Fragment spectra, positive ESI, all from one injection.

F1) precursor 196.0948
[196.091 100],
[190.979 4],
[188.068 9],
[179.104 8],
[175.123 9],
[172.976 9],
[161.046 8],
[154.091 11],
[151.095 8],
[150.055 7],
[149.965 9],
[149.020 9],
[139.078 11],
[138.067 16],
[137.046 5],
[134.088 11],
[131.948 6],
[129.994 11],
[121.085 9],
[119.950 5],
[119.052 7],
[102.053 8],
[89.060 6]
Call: Small ions: 121.085 C5H13O3+, 89.060 C4H9O2+. Possible markers: 89.060 (polyethylene glycol unit). tR 0.8 min.

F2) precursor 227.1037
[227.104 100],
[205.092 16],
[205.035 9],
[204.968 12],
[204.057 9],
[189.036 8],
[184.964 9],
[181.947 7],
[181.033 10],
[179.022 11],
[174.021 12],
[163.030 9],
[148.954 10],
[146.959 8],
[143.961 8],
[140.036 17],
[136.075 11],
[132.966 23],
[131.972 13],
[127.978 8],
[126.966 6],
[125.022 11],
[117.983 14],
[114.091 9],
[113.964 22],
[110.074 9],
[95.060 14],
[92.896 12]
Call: Neutral losses: C5H8O4 to 95.060. Small ions: 95.060 C5H7N2+. tR 0.9 min.

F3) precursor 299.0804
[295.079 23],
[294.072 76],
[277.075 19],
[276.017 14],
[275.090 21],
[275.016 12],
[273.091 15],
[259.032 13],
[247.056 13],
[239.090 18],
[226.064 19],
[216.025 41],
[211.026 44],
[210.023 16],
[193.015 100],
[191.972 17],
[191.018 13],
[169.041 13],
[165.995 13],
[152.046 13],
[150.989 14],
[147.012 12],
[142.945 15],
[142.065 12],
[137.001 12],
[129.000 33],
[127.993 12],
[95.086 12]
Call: Small ions: 142.065 C10H8N+, 95.086 C7H11+. tR 1.1 min.

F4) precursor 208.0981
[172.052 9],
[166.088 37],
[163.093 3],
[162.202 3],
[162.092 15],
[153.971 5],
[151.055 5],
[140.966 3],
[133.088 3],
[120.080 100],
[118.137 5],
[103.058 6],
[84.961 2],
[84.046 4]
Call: [M+H]+ of C11H13NO3, probably N-acetylphenylalanine, CC(=O)NC(Cc1ccccc1)C(=O)O. This scan alone may not settle the call. tR 1.2 min.
Annotated peaks: 162.092: C10H12NO+ | 120.080: C8H10N+ phenylalanine immonium
Ranked candidates for C11H13NO3 [M+H]+: N-acetylphenylalanine, CC(=O)NC(Cc1ccccc1)C(=O)O (85%) | something else (15%)

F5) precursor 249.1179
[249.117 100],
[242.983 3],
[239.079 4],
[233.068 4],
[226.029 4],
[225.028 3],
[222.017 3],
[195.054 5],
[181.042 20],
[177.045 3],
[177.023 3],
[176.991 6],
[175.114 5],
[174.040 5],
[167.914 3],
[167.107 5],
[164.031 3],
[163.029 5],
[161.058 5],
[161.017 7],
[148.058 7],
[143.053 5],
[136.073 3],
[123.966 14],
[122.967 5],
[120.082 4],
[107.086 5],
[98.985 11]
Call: Small ions: 120.082 C8H10N+. Possible markers: 120.082 (phenylalanine immonium). tR 1.3 min.

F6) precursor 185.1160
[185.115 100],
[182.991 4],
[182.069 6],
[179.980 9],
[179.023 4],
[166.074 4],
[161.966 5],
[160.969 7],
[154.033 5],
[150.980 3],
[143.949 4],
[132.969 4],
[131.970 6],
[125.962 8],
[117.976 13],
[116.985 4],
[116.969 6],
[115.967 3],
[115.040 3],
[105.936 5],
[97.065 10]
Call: Small ions: 115.040 C5H7O3+, 97.065 C6H9O+. tR 1.4 min.

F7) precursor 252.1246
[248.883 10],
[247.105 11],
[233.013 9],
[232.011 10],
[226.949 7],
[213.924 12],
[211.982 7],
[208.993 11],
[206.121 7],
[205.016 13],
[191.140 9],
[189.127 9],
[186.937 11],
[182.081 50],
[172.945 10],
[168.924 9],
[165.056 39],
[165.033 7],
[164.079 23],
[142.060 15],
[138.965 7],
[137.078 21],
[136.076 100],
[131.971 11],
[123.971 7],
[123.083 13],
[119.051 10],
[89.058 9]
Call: Ion C13H18NO4+, likely [M+H]+ of C13H17NO4; structure open. tR 1.4 min.
Annotated peaks: 182.081: C9H12NO3+ | 165.056: C12H7N+• | 136.076: C8H10NO+
Ranked candidates for C13H17NO4 [M+H]+: Tyr-C4:0, CCCC(=O)NC(Cc1ccc(O)cc1)C(=O)O (34%) | CC(C)C(=O)NC(Cc1ccc(O)cc1)C(=O)O (7%) | something else (59%)

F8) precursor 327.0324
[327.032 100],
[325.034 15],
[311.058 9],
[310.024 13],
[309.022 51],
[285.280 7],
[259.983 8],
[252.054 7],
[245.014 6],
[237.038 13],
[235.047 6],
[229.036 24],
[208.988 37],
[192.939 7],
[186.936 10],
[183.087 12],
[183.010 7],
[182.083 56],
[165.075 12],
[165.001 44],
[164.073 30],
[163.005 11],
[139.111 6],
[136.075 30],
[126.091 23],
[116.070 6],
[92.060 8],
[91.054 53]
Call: Neutral losses: H2O to 309.022. Small ions: 116.070 C5H10NO2+, 91.054 C7H7+. Possible markers: 91.054 (benzyl or tropylium). tR 1.9 min.

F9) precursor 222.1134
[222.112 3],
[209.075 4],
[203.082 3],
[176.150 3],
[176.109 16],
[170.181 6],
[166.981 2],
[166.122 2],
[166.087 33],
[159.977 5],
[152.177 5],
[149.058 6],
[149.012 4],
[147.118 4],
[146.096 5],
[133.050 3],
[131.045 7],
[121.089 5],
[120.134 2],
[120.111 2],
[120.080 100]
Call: Ion formula probably C12H16NO3+. This spectrum alone may not be enough to confirm it. tR 2.2 min.
Annotated peaks: 222.112: C12H16NO3+ (precursor) | 166.087: C9H12NO2+ | 146.096: C10H12N+ | 120.080: C8H10N+
Ranked candidates for C12H15NO3 [M+H]+: 3-phenyl-2-(propanoylamino)propanoic acid, CCC(=O)NC(Cc1ccccc1)C(=O)O (46%) | something else (54%)

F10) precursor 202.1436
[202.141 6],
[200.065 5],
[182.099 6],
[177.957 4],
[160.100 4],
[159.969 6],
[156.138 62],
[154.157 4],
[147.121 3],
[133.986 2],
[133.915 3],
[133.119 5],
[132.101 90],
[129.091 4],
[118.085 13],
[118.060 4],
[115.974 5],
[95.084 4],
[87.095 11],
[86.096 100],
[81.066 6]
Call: Formula candidates: C10H20NO3+ (45% of fragment height). Top candidate: [M+H]+ of C10H19NO3. Assuming C10H20NO3+: fragment formulas: 156.138 C9H18NO+, 132.101 C6H14NO2+, 129.091 C7H13O2+, 86.096 C5H12N+. Neutral losses: CH2O2 to 156.138. tR 2.3 min.

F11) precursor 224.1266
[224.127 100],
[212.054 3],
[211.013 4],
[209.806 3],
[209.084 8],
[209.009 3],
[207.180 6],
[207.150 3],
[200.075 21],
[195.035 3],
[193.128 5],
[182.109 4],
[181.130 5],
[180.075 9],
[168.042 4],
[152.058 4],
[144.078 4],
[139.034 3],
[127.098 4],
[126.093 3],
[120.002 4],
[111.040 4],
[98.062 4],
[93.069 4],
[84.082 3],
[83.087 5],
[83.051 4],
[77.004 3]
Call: Small ions: 93.069 C7H9+, 84.082 C5H10N+. tR 2.3 min.

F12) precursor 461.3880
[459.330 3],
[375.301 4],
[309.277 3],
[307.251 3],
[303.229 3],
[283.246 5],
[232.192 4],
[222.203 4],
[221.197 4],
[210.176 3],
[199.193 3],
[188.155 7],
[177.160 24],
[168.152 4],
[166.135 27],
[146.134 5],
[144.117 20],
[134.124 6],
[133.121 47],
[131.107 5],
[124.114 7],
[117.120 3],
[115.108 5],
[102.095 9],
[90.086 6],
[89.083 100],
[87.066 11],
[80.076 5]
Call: Small ions: 133.121 C7H17O2+, 131.107 C7H15O2+. tR 2.6 min.

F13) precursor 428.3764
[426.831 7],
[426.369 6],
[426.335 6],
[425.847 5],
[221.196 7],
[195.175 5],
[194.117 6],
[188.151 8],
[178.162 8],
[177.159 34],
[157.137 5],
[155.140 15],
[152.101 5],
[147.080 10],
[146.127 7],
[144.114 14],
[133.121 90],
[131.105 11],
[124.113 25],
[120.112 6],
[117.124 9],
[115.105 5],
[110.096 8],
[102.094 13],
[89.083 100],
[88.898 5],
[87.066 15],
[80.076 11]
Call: Small ions: 133.121 C7H17O2+, 110.096 C7H12N+. tR 2.6 min.

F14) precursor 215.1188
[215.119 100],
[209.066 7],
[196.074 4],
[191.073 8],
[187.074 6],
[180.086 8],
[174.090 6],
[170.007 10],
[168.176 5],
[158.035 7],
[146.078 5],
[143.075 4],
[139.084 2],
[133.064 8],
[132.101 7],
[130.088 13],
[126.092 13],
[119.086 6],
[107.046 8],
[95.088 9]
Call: Small ions: 119.086 C9H11+. tR 2.6 min.

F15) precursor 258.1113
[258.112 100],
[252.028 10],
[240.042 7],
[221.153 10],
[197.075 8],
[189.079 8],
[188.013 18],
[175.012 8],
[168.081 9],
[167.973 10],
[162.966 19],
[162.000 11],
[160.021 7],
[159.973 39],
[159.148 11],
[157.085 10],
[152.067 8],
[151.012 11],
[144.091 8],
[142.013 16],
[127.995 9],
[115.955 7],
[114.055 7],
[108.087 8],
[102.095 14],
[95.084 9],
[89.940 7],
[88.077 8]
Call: Ion formula probably C13H17NNaO3+. Another ion of the same compound would help confirm this. Some main peaks are unassigned, so the spectrum may be mixed. tR 2.6 min.

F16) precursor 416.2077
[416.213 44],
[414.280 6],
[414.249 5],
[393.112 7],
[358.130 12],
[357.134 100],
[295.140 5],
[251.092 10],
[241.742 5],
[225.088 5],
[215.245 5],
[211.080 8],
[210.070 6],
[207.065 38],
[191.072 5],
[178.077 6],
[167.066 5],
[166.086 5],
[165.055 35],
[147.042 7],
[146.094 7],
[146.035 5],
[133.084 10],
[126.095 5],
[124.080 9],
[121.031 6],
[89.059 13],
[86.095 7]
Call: Neutral losses: C3H9N to 357.134. Small ions: 89.059 C4H9O2+. tR 2.7 min.

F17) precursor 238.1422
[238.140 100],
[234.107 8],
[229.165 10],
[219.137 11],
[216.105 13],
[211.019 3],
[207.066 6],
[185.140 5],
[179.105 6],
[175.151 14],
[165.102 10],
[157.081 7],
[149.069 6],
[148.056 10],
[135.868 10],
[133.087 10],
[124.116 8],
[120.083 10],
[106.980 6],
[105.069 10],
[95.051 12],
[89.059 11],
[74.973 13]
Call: Ion formula C11H21NNaO3+; adduct and structure open. Another ion of the same compound would help confirm this. tR 2.7 min.

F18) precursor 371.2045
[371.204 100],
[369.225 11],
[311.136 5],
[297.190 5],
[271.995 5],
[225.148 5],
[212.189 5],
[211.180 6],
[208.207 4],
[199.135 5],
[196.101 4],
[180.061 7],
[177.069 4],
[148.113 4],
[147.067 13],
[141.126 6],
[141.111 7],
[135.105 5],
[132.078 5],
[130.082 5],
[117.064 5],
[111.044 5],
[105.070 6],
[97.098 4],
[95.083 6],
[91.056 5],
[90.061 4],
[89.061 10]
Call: Small ions: 111.044 C6H7O2+, 105.070 C8H9+. tR 2.8 min.

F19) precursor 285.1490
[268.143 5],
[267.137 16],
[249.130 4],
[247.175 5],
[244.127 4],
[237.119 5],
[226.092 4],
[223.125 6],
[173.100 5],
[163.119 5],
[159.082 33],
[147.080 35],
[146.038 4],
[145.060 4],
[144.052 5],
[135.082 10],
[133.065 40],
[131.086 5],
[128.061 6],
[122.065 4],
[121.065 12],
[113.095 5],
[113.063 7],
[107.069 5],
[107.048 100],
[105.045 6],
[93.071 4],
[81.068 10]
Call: Tentatively Enterodiol, OCC(Cc1cccc(O)c1)C(CO)Cc1cccc(O)c1 (C18H22O4, [M+H-H2O]+). tR 2.8 min.
Annotated peaks: 267.137: C18H19O2+ | 147.080: C10H11O+ | 133.065: C9H9O+ | 131.086: C10H11+ | 121.065: C8H9O+ | 113.095: C7H13O+ | 107.069: C4H11O3+ | 107.048: C7H7O+
Ranked candidates: Enterodiol, OCC(Cc1cccc(O)c1)C(CO)Cc1cccc(O)c1 as [M+H-H2O]+ (63%) | Oc1cccc(CC2COCC2Cc2cccc(O)c2)c1 as [M+H]+ (21%) | something else (16%)

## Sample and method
Species: Homo sapiens
Instrument: maXis
Extract: 90% ethanol
Material: feces (swab extract)
Study: AMG 500 09202016
